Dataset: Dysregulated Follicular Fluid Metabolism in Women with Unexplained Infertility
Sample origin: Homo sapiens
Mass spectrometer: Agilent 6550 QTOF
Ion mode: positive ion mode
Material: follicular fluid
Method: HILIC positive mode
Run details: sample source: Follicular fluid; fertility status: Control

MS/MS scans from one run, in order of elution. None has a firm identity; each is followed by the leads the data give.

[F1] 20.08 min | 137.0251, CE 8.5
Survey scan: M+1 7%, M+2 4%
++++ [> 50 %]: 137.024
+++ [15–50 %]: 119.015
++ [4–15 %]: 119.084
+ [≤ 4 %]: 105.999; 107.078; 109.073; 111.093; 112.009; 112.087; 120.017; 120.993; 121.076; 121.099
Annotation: Ion C4H9O3S+, likely [M+H]+ of C4H8O3S; structure open. This scan alone may not settle the call. Estimated probability 0.71.
Peak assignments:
137.024: precursor
119.015: C4H7O2S+ (H2O lost)

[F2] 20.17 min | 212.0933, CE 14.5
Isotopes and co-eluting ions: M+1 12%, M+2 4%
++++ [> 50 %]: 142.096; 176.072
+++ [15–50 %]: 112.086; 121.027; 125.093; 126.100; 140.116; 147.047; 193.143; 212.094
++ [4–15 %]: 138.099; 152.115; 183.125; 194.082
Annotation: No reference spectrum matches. No formula scored well. Losses from the precursor: H2O to 194.082, 2 H2O to 176.072.

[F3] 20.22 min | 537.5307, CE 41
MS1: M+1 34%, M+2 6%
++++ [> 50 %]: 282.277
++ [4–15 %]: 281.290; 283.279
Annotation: [M+H]+ of C34H68N2O2; a weak lead is N-[2-(hexadecanoylamino)ethyl]hexadecanamide, CCCCCCCCCCCCCCCC(=O)NCCNC(=O)CCCCCCCCCCCCCCC or something close to it. Likely class: Fatty Acyls. Estimated probability 0.67.
Peak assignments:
282.277: C18H36NO+
Chance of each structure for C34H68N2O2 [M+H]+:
N-[2-(hexadecanoylamino)ethyl]hexadecanamide, CCCCCCCCCCCCCCCC(=O)NCCNC(=O)CCCCCCCCCCCCCCC 67%
none of these 33%

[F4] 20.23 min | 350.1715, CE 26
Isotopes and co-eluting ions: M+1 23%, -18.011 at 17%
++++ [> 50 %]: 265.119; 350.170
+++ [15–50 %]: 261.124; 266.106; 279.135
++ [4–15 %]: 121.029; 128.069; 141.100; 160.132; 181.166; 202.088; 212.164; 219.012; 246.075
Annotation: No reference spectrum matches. Ranked ion formulas (unconfirmed): C14H28N3O5S+ (score 0.15, explains 63%). By mass alone: 160.132 C8H18NO2+, 141.100 C7H13N2O+, 128.069 C6H10NO2+.

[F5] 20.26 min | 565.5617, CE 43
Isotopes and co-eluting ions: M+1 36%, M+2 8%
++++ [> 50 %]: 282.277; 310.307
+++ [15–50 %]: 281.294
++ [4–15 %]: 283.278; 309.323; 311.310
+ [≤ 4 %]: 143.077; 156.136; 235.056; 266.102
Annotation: [M+H]+ of C36H72N2O2; probably N-[2-(hexadecanoylamino)ethyl]octadecanamide, CCCCCCCCCCCCCCCCCC(=O)NCCNC(=O)CCCCCCCCCCCCCCC or a near isomer. Estimated probability 0.71.
Peak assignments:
310.307: C20H40NO+
309.323: C20H41N2+
282.277: C18H36NO+
Chance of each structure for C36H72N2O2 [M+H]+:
N-[2-(hexadecanoylamino)ethyl]octadecanamide, CCCCCCCCCCCCCCCCCC(=O)NCCNC(=O)CCCCCCCCCCCCCCC 71%
none of these 29%

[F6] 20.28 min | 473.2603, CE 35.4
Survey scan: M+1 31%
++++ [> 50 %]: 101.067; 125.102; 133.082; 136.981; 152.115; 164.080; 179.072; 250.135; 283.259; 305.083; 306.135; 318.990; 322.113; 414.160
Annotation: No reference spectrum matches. No formula scored well.

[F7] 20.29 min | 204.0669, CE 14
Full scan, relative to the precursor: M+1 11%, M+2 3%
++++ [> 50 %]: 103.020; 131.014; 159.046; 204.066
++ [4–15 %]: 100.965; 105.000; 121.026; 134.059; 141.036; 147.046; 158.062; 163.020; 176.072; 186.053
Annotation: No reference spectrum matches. No formula scored well. Losses from the precursor: CO to 176.072, CH3NO to 159.046, CH2O2 to 158.062.

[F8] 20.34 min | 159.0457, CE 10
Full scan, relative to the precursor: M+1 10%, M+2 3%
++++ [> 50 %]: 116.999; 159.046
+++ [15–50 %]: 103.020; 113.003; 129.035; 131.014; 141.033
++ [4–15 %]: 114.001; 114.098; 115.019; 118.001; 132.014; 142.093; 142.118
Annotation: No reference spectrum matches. Ranked ion formulas (unconfirmed): C7H11O2S+ (score 0.66, explains 34%). Under C7H11O2S+: peaks explained: 131.014 C5H7O2S+, 129.035 C6H9OS+, 116.999 C4H5O2S+, 103.020 C4H7OS+. Losses from the precursor: C2H4 to 131.014, CH2O to 129.035, C3H6 to 116.999, C2H6O to 113.003.

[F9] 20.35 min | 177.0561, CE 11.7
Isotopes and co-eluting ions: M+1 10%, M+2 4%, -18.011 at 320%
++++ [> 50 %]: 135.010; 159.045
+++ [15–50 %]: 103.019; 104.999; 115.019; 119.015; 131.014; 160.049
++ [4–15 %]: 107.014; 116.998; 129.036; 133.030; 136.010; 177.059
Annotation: Reads as aluminium adduct ion (AlC5H12NO4+). Estimated probability 0.73.

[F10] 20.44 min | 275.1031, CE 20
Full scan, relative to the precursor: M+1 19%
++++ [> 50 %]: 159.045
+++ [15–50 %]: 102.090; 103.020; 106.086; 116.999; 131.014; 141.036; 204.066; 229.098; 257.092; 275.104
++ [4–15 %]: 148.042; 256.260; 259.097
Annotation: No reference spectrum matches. No formula scored well. Losses from the precursor: H2O to 257.092, CH2O2 to 229.098. By mass alone: 102.090 C5H12NO+.

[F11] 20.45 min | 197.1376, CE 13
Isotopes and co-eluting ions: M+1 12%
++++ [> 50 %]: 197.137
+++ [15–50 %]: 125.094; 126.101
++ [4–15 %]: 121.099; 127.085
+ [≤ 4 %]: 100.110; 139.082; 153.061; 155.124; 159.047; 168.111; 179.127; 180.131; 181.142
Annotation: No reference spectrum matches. No formula scored well. Losses from the precursor: H2O to 179.127. By mass alone: 168.111 C8H14N3O+, 126.101 C6H12N3+.

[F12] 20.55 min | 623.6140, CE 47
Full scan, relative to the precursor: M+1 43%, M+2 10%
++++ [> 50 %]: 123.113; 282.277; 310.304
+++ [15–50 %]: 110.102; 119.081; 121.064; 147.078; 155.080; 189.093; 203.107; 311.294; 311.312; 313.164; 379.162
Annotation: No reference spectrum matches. No formula scored well. By mass alone: 155.080 C7H11N2O2+, 119.081 C4H11N2O2+.

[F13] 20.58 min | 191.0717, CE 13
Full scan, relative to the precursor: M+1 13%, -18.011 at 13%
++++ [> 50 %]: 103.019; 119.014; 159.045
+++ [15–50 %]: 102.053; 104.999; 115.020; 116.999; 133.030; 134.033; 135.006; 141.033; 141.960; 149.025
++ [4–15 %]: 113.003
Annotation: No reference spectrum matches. No formula scored well. Losses from the precursor: CH4O to 159.045, C3H6 to 149.025.

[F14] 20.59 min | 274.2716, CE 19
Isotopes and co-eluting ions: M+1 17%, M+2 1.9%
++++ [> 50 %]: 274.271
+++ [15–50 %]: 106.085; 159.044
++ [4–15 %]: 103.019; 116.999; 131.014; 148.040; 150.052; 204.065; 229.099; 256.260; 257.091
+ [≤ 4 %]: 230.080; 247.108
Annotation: Ion C16H36NO2+, likely [M+H]+ of C16H35NO2; structure open.

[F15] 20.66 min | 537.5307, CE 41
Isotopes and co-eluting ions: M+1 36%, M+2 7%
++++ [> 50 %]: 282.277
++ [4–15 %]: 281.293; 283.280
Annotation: [M+H]+ of C34H68N2O2; a weak lead is N-[2-(hexadecanoylamino)ethyl]hexadecanamide, CCCCCCCCCCCCCCCC(=O)NCCNC(=O)CCCCCCCCCCCCCCC or something close to it. Likely class: Fatty Acyls. Estimated probability 0.66.
Peak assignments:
282.277: C18H36NO+
281.293: C18H37N2+
Chance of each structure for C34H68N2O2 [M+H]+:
N-[2-(hexadecanoylamino)ethyl]hexadecanamide, CCCCCCCCCCCCCCCC(=O)NCCNC(=O)CCCCCCCCCCCCCCC 66%
none of these 34%

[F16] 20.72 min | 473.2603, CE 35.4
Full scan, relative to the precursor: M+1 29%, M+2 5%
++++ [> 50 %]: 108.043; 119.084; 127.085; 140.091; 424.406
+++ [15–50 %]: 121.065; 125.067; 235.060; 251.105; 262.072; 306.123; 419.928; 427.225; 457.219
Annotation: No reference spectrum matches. No formula scored well. By mass alone: 127.085 C6H11N2O+, 119.084 C9H11+.

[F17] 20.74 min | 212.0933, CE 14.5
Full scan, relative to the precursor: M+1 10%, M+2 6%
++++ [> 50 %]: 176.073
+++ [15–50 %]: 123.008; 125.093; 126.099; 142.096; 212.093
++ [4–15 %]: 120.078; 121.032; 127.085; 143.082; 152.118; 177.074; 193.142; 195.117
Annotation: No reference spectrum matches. No formula scored well. Losses from the precursor: 2 H2O to 176.073, C3H9NO2 to 121.032.

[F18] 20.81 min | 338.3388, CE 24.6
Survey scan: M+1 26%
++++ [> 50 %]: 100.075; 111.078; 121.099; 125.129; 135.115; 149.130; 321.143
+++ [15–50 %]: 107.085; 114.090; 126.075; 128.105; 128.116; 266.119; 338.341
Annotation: Best ion formula, uncertain: C22H44NO+. Much of the strong signal is not assigned to this ion.

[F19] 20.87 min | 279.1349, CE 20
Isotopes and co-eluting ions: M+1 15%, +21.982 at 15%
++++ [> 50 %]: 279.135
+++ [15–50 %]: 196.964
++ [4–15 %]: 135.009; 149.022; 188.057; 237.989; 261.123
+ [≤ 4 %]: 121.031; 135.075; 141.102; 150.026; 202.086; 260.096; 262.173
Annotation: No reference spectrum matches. No formula scored well. Losses from the precursor: H2O to 261.123.

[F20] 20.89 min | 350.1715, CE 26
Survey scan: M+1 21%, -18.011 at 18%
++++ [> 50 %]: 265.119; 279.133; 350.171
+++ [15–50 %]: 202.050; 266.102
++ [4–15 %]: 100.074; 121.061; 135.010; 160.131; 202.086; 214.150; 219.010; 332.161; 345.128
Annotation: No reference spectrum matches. No formula scored well. Losses from the precursor: H2O to 332.161. By mass alone: 160.131 C8H18NO2+, 100.074 C5H10NO+.

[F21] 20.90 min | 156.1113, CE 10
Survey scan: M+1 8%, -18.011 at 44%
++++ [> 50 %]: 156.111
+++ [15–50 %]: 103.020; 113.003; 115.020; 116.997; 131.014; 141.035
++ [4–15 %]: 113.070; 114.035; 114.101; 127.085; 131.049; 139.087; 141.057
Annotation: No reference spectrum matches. No formula scored well. Losses from the precursor: C2H2O to 114.101. By mass alone: 114.101 C5H12N3+, 113.070 C5H9N2O+.

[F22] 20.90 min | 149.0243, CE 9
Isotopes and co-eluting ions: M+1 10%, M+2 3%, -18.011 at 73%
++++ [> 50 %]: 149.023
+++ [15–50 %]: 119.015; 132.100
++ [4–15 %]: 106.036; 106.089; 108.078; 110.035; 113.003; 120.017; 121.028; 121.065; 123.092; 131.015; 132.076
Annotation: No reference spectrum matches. No formula scored well. Losses from the precursor: CH2O to 119.015, 2 H2O to 113.003.

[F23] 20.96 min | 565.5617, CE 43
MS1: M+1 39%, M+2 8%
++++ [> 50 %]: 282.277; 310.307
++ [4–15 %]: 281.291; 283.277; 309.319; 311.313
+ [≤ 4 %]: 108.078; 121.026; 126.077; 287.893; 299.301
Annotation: [M+H]+ of C36H72N2O2; probably N-[2-(hexadecanoylamino)ethyl]octadecanamide, CCCCCCCCCCCCCCCCCC(=O)NCCNC(=O)CCCCCCCCCCCCCCC or a near isomer. Estimated probability 0.71.
Peak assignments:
310.307: C20H40NO+
282.277: C18H36NO+
281.291: C18H37N2+
Chance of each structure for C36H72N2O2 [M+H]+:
N-[2-(hexadecanoylamino)ethyl]octadecanamide, CCCCCCCCCCCCCCCCCC(=O)NCCNC(=O)CCCCCCCCCCCCCCC 71%
none of these 29%

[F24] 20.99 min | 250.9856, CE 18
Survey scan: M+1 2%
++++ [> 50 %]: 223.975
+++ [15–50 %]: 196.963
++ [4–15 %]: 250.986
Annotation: Likely inorganic or metal-containing ion. This scan alone may not settle the call. Estimated probability 0.78.

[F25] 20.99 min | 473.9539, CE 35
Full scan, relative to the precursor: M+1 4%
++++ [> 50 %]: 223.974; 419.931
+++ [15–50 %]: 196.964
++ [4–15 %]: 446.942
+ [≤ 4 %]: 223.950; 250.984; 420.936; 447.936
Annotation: Likely inorganic or metal-containing ion. Estimated probability 0.80.

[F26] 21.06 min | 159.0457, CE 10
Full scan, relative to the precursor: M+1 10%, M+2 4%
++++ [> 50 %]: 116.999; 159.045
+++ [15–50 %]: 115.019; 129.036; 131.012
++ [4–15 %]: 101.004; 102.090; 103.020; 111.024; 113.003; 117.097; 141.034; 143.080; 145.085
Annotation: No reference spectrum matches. No formula scored well. Losses from the precursor: CH2O to 129.036, C3H6 to 116.999, C2H6O to 113.003.

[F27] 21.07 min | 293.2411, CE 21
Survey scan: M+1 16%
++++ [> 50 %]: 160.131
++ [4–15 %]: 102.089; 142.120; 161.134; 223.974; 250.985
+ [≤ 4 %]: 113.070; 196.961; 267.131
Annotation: [M+H]+ of C14H32N2O4; best candidate, uncertain: Edetol, CC(O)CN(CCN(CC(C)O)CC(C)O)CC(C)O. This spectrum alone may not be enough to confirm it. Estimated probability 0.59.
Peak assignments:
160.131: C8H18NO2+
142.120: C8H16NO+
102.089: C5H12NO+
Chance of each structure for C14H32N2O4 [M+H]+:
Edetol, CC(O)CN(CCN(CC(C)O)CC(C)O)CC(C)O 59%
none of these 41%

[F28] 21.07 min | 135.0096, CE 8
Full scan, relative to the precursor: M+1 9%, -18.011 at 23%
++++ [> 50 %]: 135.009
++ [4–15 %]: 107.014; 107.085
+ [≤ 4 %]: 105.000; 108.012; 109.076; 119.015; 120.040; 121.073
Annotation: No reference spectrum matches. No formula scored well. Losses from the precursor: CO to 107.014, CH2O to 105.000.

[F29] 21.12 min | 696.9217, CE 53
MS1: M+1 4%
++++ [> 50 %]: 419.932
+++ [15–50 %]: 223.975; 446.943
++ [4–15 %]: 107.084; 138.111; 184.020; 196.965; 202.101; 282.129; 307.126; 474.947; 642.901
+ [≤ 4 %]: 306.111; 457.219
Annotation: Likely inorganic or metal-containing ion. Estimated probability 0.80.
